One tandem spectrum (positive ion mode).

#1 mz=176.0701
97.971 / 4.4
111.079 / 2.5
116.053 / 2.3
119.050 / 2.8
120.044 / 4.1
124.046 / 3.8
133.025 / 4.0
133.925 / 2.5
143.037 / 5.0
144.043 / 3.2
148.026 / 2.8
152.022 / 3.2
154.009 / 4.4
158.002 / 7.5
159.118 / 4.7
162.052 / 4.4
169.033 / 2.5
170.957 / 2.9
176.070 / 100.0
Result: Composition C10H10NO2+; not identified further. This scan alone may not settle the call. Retention time: 2.9 min.

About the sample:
Source: Citrus sinensis
Mass spectrometer: maXis 4G
Preparation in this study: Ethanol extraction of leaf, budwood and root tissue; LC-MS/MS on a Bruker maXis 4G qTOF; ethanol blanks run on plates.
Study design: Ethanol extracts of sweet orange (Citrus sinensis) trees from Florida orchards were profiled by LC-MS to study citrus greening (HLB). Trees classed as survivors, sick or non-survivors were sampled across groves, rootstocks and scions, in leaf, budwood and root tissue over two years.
Extract: ethanol
Strain: Hamlin scion
Material: Roots
Project: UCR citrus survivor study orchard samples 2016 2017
Keywords: citrus, HLB, greening, leaf, orange, orchard
MassIVE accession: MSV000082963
